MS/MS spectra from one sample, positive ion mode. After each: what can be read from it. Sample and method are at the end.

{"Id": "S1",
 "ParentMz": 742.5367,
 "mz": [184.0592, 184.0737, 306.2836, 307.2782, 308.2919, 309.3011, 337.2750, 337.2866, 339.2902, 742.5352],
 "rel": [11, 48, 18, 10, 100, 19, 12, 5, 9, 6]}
Tentative composition C41H77NO8P+. Elutes at 229 s. Collision energy 20.

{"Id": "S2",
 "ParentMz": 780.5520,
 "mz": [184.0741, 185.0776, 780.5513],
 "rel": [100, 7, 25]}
C44H79NO8P+; most likely C44H78NO8P as [M+H]+. No structure assigned. Class: Glycerophospholipids. A better scan would help confirm this. Elutes at 230 s. Collision energy 20.
Annotated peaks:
  m/z 780.5513 C44H79NO8P+ precursor
  m/z 184.0741 C5H15NO4P+

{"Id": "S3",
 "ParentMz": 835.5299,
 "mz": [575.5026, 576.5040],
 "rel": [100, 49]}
A weak lead: PI 34:2, C43H79O13P, [M+H]+. Elutes at 231 s. Collision energy 20.
Annotated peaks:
  m/z 575.5026 C37H67O4+

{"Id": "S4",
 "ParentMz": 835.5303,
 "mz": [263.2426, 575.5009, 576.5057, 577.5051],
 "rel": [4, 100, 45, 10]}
A weak lead: PI 34:2, C43H79O13P, [M+H]+. Elutes at 232 s. Collision energy 20.
Annotated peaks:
  m/z 575.5009 C37H67O4+

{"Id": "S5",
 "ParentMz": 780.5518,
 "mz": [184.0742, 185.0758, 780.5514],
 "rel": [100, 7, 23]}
C44H79NO8P+; most likely C44H78NO8P as [M+H]+. No structure assigned. A better scan would help confirm this. Elutes at 232 s. Collision energy 20.
Annotated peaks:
  m/z 780.5514 C44H79NO8P+ precursor
  m/z 184.0742 C5H15NO4P+

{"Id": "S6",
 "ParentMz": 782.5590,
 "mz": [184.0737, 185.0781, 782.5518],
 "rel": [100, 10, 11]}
Probably PC 36:5, C44H78NO8P, as [M+H]+. What was isolated is the M+2 isotope of that ion. Elutes at 233 s. Collision energy 20.

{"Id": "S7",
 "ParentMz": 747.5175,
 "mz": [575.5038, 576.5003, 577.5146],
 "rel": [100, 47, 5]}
C40H76O10P+; most likely C40H75O10P as [M+H]+. No structure assigned. Class: Glycerophospholipids. Elutes at 237 s. Collision energy 20.
Annotated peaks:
  m/z 575.5038 C37H67O4+

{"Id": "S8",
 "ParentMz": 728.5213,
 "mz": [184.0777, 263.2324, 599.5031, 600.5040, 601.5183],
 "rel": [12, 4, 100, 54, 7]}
[M+NH4]+ of C40H71O8P; a weak lead is CCCCCC=CCC=CCCCCCCCC(=O)OCC(COP(=O)(O)OC)OC(=O)CCCCCCCC=CCC=CCCCCC or something close to it. Elutes at 237 s. Collision energy 20.
Annotated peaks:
  m/z 601.5183 C39H69O4+
  m/z 599.5031 C39H67O4+
Structure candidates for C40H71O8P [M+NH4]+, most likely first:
  0.66 CCCCCC=CCC=CCCCCCCCC(=O)OCC(COP(=O)(O)OC)OC(=O)CCCCCCCC=CCC=CCCCCC
  0.34 something else

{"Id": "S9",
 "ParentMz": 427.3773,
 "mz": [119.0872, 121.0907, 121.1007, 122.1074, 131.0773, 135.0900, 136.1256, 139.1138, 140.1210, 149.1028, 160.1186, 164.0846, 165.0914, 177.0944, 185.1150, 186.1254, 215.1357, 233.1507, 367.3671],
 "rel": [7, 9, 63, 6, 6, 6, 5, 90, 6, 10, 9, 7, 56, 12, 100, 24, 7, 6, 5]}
C26H51O4+; most likely C26H50O4 as [M+H]+. No structure assigned. Much of the strong signal is not assigned to this ion. Elutes at 237 s. Collision energy 20.

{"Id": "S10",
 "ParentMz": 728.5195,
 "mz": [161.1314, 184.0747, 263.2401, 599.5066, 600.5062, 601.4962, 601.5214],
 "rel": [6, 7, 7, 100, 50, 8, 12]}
[M+NH4]+ of C40H71O8P; a weak lead is CCCCCC=CCC=CCCCCCCCC(=O)OCC(COP(=O)(O)OC)OC(=O)CCCCCCCC=CCC=CCCCCC or something close to it. Elutes at 238 s. Collision energy 20.
Annotated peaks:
  m/z 601.5214 C39H69O4+
  m/z 601.4962 C35H70O5P+
  m/z 599.5066 C39H67O4+
  m/z 184.0747 C12H10NO+
  m/z 161.1314 C12H17+
Structure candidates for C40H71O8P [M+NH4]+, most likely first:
  0.64 CCCCCC=CCC=CCCCCCCCC(=O)OCC(COP(=O)(O)OC)OC(=O)CCCCCCCC=CCC=CCCCCC
  0.36 something else

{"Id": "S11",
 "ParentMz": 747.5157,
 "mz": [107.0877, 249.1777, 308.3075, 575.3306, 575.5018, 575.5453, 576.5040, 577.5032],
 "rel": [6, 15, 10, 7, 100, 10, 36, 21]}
C40H76O10P+; most likely C40H75O10P as [M+H]+. No structure assigned. Elutes at 238 s. Collision energy 20.
Annotated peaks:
  m/z 577.5032 C33H69O7+
  m/z 575.5018 C37H67O4+
  m/z 575.3306 C29H52O9P+

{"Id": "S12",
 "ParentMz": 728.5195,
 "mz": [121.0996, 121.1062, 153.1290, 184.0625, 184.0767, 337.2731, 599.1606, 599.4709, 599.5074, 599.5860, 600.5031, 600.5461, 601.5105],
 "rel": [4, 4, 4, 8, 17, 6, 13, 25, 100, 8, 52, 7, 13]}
[M+NH4]+ of C40H71O8P; a weak lead is CCCCCC=CCC=CCCCCCCCC(=O)OCC(COP(=O)(O)OC)OC(=O)CCCCCCCC=CCC=CCCCCC or something close to it. Elutes at 239 s. Collision energy 20.
Annotated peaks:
  m/z 599.5074 C39H67O4+
  m/z 599.4709 C38H63O5+
  m/z 337.2731 C21H37O3+
  m/z 184.0767 C12H10NO+
Structure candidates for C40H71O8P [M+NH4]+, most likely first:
  0.63 CCCCCC=CCC=CCCCCCCCC(=O)OCC(COP(=O)(O)OC)OC(=O)CCCCCCCC=CCC=CCCCCC
  0.37 something else

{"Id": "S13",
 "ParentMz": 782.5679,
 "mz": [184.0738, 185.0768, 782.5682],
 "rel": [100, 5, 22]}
C44H81NO8P+; most likely C44H80NO8P as [M+H]+. No structure assigned. Elutes at 239 s. Collision energy 20.
Annotated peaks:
  m/z 782.5682 C44H81NO8P+ precursor
  m/z 184.0738 C5H15NO4P+

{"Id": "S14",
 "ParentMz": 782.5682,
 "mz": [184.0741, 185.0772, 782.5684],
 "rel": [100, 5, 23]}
C44H81NO8P+; most likely C44H80NO8P as [M+H]+. No structure assigned. Elutes at 244 s. Collision energy 20.
Annotated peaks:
  m/z 782.5684 C44H81NO8P+ precursor
  m/z 184.0741 C5H15NO4P+

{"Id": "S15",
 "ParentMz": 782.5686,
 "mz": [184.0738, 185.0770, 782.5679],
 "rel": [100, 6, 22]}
C44H81NO8P+; most likely C44H80NO8P as [M+H]+. No structure assigned. Elutes at 246 s. Collision energy 20.
Annotated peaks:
  m/z 782.5679 C44H81NO8P+ precursor
  m/z 184.0738 C5H15NO4P+

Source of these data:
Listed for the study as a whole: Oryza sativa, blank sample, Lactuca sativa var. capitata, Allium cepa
Acquired on: Waters Xevo G2 Q-Tof
Sample metadata: organism: Zea mays subsp. Mays; tissue: seed
Data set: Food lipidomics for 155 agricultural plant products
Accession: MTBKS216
